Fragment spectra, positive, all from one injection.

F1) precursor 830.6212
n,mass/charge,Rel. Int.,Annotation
1,240.105,31,
2,281.241,44,
3,297.167,36,
4,309.278,41,C20H37O2+
5,311.293,1000,C20H39O2+
6,312.301,160,
7,313.303,37,
8,328.068,34,
9,362.333,32,
10,431.249,36,
11,477.321,39,
12,493.238,40,
13,535.479,47,
14,537.487,36,
15,577.480,35,
16,641.347,136,
17,642.352,59,
18,659.355,57,
19,746.440,32,
20,813.506,93,
21,814.502,80,
22,815.499,52,
Result: Ion formula probably C46H89NO9P+. This ion alone may not settle the call. Retention time: 537 s.

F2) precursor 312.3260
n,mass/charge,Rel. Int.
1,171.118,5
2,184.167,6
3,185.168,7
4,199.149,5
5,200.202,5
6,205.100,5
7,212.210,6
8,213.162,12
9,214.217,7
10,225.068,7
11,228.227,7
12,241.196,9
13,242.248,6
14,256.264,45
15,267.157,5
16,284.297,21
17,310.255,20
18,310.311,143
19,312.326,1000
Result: The ion is C20H42NO+. This scan alone may not settle the call. Retention time: 541 s.

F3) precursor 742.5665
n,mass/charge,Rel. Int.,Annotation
1,195.006,56,
2,247.114,27,
3,311.295,1000,C20H39O2+
4,312.297,189,
5,313.299,56,
6,384.321,28,
7,413.208,20,
8,419.214,21,
9,432.222,20,
10,445.224,27,
11,575.495,24,
12,603.528,65,
13,739.438,29,
14,740.500,25,
Result: [M+NH4]+ of C38H76O12; a weak lead is CCCCCCCCCCCCCCCCCC(=O)OCCOCCOCCOCCOCCOCCOCCOCCOCCOCCO or something close to it. Retention time: 538 s.
Structure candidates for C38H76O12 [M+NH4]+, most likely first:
CCCCCCCCCCCCCCCCCC(=O)OCCOCCOCCOCCOCCOCCOCCOCCOCCOCCO: 60%
something else: 40%

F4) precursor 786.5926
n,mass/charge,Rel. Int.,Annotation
1,175.149,25,
2,184.073,215,C9H12O4+•
3,186.076,22,
4,265.130,22,
5,302.137,23,
6,307.127,22,
7,309.278,45,C20H37O2+
8,311.294,1000,C20H39O2+
9,312.297,108,
10,335.258,24,
11,427.313,24,
12,428.209,30,
13,435.249,29,
14,436.280,22,
15,469.398,26,
16,483.283,25,
17,522.341,23,
18,684.801,26,
19,723.479,27,
20,725.435,31,
21,743.479,28,
22,753.441,24,
Result: [M+NH4]+ of C40H80O13; a weak lead is CCCCCCCCCCCCCCCCCC(=O)OCCOCCOCCOCCOCCOCCOCCOCCOCCOCCOCCO or something close to it. This scan alone may not settle the call. Retention time: 538 s.
Structure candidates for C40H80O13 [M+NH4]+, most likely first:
CCCCCCCCCCCCCCCCCC(=O)OCCOCCOCCOCCOCCOCCOCCOCCOCCOCCOCCO: 62%
something else: 38%

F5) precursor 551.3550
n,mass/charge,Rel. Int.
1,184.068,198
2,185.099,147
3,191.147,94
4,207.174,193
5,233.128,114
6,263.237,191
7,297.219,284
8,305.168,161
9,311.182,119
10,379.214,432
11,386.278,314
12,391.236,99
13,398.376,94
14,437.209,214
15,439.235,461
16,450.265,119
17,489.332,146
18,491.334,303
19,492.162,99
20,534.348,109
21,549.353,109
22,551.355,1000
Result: Ion formula probably C29H52NaO8+. This scan alone may not settle the call. Retention time: 541 s.

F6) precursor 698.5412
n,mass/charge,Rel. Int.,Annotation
1,191.142,22,
2,299.259,202,C21H33N+•
3,300.260,83,
4,309.282,22,
5,311.295,1000,C20H39O2+
6,312.298,211,
7,313.305,38,
8,386.340,24,
9,509.453,40,
10,523.480,42,
11,524.473,55,
12,537.487,62,C34H65O4+
13,538.494,26,
14,559.466,56,
15,660.474,21,
Result: Ion formula probably C36H76NO11+. Retention time: 540 s.

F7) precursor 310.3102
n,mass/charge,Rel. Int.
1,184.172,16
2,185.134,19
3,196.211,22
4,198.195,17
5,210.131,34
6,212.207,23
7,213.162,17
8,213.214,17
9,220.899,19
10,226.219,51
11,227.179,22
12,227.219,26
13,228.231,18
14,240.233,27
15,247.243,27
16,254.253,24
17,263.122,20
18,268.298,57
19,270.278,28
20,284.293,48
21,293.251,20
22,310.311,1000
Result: Ion formula probably C20H40NO+. Retention time: 539 s.

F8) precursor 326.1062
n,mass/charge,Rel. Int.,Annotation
1,165.980,68,
2,166.985,91,
3,199.966,1000,C7H6NS3+
4,200.969,140,
5,201.964,134,
6,242.248,407,
7,243.248,90,
8,256.264,121,
9,324.324,58,
Result: Ion formula probably C16H24NS3+. Retention time: 533 s.

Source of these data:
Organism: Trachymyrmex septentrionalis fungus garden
Acquired on: maXis
Study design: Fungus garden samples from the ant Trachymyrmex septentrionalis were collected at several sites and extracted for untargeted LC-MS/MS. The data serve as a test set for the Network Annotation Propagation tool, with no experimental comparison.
Extract: dichloromethane/methanol
Method: C18 reversed phase, ESI, maXis Q-TOF
Material: fungus garden
Data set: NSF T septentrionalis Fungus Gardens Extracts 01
